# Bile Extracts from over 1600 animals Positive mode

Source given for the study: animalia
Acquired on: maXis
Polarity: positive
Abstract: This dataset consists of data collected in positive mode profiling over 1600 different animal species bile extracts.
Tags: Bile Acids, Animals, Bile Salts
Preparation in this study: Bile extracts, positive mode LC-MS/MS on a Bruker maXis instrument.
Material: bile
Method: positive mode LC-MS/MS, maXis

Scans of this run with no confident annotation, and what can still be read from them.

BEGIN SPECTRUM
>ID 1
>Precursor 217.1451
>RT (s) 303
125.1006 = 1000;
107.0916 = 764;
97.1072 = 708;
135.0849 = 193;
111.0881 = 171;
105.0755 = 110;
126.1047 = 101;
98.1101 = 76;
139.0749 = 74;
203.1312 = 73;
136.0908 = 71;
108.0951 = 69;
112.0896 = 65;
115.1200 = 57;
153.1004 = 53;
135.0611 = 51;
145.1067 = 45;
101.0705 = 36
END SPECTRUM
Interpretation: Composition C11H21O4+; not identified further. This scan alone may not settle the call. Much of the strong signal is not assigned to this ion.

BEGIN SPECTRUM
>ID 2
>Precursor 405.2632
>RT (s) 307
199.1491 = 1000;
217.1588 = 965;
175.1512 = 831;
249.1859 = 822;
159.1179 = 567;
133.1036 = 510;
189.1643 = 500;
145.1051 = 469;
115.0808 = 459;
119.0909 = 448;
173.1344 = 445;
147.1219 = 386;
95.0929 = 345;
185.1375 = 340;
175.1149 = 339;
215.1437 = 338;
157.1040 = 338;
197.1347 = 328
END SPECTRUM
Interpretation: Composition C24H37O5+; not identified further. Much of the strong signal is not assigned to this ion.

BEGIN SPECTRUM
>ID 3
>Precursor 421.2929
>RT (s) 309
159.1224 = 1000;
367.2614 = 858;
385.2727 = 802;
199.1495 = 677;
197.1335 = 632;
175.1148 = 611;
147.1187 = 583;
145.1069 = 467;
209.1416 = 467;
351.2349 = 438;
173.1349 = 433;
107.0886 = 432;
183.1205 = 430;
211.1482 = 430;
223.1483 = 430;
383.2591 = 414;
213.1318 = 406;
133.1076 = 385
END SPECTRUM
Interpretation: Best ion formula, uncertain: C25H41O5+. Much of the strong signal is not assigned to this ion.

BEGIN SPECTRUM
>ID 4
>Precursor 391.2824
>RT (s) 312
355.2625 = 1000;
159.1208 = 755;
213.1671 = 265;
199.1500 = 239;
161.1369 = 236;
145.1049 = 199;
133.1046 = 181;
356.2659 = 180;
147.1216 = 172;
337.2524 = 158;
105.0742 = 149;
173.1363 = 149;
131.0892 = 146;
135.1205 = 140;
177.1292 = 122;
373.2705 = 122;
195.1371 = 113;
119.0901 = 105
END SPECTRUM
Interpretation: Composition C24H39O4+; not identified further. This scan alone may not settle the call. Much of the strong signal is not assigned to this ion.

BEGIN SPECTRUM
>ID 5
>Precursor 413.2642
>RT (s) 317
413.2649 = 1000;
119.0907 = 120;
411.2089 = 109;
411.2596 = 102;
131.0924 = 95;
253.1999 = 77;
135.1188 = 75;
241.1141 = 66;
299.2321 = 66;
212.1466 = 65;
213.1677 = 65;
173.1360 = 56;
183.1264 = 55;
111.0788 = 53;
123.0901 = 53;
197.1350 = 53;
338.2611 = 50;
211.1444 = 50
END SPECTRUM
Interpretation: Composition C24H38NaO4+; not identified further. This scan alone may not settle the call.

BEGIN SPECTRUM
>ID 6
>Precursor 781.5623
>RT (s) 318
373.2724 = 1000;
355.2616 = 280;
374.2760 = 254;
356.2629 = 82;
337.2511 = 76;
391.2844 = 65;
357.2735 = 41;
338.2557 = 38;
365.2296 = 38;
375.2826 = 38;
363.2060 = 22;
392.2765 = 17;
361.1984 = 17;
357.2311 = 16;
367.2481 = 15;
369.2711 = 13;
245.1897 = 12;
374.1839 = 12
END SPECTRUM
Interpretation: Composition C48H77O8+; not identified further. This scan alone may not settle the call.
Peak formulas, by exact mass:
- 337.2511 C24H33O+
- 355.2616 C24H35O2+
- 373.2724 C24H37O3+
- 391.2844 C24H39O4+

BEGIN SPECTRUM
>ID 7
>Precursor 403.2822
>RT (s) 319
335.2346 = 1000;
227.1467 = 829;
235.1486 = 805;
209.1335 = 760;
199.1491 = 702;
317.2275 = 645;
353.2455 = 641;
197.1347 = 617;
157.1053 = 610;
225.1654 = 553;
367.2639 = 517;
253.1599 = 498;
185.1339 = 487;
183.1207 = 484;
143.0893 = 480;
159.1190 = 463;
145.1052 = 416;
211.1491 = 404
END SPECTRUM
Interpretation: Best ion formula, uncertain: C25H39O4+. This scan alone may not settle the call. Much of the strong signal is not assigned to this ion.

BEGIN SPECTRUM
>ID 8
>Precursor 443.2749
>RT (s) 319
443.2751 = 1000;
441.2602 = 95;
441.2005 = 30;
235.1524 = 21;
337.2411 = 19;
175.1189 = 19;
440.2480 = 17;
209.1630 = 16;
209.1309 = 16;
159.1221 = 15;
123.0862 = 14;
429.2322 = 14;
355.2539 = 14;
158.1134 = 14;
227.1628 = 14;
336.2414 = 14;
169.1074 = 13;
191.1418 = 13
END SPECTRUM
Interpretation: Composition C25H40NaO5+; not identified further. This ion alone may not settle the call.

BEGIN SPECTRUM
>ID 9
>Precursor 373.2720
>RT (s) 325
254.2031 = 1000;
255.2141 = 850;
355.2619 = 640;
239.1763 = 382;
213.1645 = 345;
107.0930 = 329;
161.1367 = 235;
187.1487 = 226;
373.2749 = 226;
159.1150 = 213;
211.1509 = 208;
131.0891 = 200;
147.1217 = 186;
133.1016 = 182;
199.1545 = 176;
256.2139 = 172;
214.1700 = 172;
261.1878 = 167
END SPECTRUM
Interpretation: Composition C24H37O3+; not identified further. Much of the strong signal is not assigned to this ion.

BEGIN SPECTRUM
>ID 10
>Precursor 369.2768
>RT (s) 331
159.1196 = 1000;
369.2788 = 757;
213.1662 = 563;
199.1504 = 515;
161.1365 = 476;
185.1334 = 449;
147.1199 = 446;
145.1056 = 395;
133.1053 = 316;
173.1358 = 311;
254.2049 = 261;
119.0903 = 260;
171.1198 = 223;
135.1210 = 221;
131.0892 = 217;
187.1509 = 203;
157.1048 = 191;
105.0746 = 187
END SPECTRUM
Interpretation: Best ion formula, uncertain: C25H37O2+. This ion alone may not settle the call. Much of the strong signal is not assigned to this ion.

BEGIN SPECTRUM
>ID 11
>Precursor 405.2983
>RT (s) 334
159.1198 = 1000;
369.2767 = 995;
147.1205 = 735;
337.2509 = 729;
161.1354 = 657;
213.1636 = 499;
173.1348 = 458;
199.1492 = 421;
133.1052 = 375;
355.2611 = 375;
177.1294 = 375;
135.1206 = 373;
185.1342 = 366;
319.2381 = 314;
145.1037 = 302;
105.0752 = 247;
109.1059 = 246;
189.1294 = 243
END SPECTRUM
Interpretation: Composition C25H41O4+; not identified further. This scan alone may not settle the call. Much of the strong signal is not assigned to this ion.

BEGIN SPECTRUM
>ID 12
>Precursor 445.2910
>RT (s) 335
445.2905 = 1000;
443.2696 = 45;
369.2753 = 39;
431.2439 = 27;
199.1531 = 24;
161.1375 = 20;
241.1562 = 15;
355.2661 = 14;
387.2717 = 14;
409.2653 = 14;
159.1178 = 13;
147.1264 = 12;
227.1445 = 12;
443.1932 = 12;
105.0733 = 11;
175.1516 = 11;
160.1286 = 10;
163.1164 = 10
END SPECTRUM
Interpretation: Best ion formula, uncertain: C25H42NaO5+. This scan alone may not settle the call.

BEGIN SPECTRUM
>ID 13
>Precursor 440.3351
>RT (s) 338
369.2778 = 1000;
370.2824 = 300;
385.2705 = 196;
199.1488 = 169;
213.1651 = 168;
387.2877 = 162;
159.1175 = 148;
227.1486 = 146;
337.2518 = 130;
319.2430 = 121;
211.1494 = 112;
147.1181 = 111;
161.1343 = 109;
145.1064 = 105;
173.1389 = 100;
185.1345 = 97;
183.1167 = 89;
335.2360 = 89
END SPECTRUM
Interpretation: [M+NH4]+ of C25H42O5; probably Cholic Acid, Methyl Ester, COC(=O)CCC(C)C1CCC2C3C(O)CC4CC(O)CCC4(C)C3CC(O)C12C or a near isomer. Class: Steroids and steroid derivatives.
Peak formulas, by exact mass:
- 147.1181 C11H15+
- 159.1175 C12H15+
- 183.1167 C14H15+
- 199.1488 C15H19+
- 211.1494 C16H19+
- 213.1651 C16H21+
- 337.2518 C24H33O+
- 369.2778 C25H37O2+ loss of H9NO3
- 387.2877 C25H39O3+ loss of 2 H2O + NH3
Structure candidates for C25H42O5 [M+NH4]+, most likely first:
- Cholic Acid, Methyl Ester, COC(=O)CCC(C)C1CCC2C3C(O)CC4CC(O)CCC4(C)C3CC(O)C12C: 0.08
- COC(=O)CCC(C)C1CC(O)C2C3C(O)CC4CC(O)CCC4(C)C3CCC12C: 0.06
- not listed: 0.86

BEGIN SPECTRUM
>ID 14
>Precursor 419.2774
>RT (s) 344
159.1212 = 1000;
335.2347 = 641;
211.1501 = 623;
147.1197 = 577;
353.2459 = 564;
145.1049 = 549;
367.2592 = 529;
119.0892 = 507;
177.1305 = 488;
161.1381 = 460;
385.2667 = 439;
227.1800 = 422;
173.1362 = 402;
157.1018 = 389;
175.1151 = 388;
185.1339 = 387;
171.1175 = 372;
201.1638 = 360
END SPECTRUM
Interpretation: Composition C25H39O5+; not identified further. Much of the strong signal is not assigned to this ion.

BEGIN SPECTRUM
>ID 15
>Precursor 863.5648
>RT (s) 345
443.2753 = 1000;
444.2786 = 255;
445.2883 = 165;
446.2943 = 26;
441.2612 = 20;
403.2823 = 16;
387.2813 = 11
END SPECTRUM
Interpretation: Best ion formula, uncertain: C50H80NaO10+. This ion alone may not settle the call.

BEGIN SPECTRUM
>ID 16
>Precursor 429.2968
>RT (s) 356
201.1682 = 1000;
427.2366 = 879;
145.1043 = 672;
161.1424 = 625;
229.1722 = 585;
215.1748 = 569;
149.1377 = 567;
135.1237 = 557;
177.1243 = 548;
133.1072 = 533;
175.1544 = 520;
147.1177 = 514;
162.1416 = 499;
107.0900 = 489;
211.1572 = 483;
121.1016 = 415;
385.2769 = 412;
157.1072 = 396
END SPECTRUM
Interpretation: Best ion formula, uncertain: C27H41O4+. This scan alone may not settle the call. Much of the strong signal is not assigned to this ion.

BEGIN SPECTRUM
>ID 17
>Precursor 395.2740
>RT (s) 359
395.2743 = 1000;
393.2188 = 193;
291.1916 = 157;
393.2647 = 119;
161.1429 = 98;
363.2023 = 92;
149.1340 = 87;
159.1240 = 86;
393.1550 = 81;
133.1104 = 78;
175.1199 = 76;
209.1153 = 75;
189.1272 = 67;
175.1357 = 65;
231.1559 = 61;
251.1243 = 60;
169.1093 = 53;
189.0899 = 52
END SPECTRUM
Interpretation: Not annotated.

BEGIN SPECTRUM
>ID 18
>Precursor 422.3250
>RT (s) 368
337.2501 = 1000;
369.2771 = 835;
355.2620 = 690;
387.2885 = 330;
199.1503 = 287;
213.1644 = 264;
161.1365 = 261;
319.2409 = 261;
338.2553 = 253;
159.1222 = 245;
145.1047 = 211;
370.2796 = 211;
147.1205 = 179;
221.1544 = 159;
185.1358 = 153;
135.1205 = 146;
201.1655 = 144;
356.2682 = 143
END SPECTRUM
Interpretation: Likely formula C25H40O4 ([M+NH4]+, ion C25H44NO4+). Class: Steroids and steroid derivatives.
Peak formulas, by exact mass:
- 213.1644 C16H21+
- 221.1544 C14H21O2+
- 319.2409 C24H31+
- 337.2501 C24H33O+ loss of CH11NO3
- 355.2620 C24H35O2+ loss of CH9NO2
- 369.2771 C25H37O2+ loss of 2 H2O + NH3
- 387.2885 C25H39O3+ loss of H2O + NH3
Structure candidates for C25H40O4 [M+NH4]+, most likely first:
- 7b-Hydroxy-3-oxo-5b-cholan-24-oate, COC(=O)CCC(C)C1CCC2C3C(O)CC4CC(=O)CCC4(C)C3CCC12C: 0.21
- COC(=O)CCC(C)C1CCC2C3CCC4CC(O)CCC4(C)C34OC4CC12C: 0.06
- COC(=O)CCC(C)C1CCC2C3CCC4CC(O)CCC4(C)C3C3OC3C12C: 0.05
- COC(=O)CCC(C)C1CCC2C3CC(=O)C4CC(O)CCC4(C)C3CCC12C: 0.03
- not listed: 0.65

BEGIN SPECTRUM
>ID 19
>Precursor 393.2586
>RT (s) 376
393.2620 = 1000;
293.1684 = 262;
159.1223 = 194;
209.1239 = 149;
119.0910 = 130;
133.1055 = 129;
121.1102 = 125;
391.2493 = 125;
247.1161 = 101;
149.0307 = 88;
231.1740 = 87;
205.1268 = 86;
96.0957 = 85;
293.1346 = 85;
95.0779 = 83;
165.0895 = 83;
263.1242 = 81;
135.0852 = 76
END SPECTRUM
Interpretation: By mass alone: 159.1223 C6H15N4O+.

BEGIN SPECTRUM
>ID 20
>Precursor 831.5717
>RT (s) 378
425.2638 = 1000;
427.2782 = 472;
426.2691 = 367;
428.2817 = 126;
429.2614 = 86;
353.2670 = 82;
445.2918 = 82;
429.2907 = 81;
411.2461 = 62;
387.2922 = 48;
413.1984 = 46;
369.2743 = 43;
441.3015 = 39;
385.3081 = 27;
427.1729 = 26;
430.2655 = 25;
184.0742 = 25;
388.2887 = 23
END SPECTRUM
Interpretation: Likely formula C25H40O4 ([2M+Na]+, ion C50H80NaO8+). This ion alone may not settle the call.
Peak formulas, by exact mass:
- 369.2743 C23H38NaO2+
- 387.2922 C25H39O3+
- 411.2461 C24H36NaO4+
- 413.1984 C24H29O6+
- 427.2782 C25H40NaO4+

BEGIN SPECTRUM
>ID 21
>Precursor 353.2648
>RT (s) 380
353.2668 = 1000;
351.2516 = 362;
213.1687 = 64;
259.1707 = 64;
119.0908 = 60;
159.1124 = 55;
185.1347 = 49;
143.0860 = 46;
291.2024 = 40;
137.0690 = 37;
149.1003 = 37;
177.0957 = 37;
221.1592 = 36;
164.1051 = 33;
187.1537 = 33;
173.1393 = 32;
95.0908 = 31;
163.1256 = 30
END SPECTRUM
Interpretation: Best ion formula, uncertain: C21H37O4+. This scan alone may not settle the call.

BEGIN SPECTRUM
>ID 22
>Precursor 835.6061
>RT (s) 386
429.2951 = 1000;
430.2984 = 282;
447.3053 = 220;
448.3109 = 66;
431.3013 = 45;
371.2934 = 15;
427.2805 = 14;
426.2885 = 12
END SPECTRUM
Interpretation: Best ion formula, uncertain: C50H84NaO8+. Class: Steroids and steroid derivatives.

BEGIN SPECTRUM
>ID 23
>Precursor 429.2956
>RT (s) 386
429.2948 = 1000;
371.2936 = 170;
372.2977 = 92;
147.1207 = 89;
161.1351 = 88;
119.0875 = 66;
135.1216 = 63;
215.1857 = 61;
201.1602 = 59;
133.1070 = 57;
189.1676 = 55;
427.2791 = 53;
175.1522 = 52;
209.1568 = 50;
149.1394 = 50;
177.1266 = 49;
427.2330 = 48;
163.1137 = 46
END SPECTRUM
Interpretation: Best ion formula, uncertain: C25H42NaO4+.

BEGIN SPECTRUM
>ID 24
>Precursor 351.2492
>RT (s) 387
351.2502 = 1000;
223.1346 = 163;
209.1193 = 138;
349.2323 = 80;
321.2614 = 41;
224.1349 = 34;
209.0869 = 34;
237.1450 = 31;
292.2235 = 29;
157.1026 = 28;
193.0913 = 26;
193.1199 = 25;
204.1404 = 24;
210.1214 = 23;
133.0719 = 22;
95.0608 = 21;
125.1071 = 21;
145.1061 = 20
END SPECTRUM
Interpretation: Best ion formula, uncertain: C21H35O4+. This ion alone may not settle the call.

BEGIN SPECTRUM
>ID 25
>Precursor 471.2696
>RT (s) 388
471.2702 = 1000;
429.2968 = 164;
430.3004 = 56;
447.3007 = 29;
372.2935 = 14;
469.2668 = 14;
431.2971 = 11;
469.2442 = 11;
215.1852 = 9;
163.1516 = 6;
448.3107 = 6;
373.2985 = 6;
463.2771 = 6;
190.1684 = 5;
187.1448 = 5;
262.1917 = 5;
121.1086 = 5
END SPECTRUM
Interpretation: Best ion formula, uncertain: C26H40NaO6+. This ion alone may not settle the call.
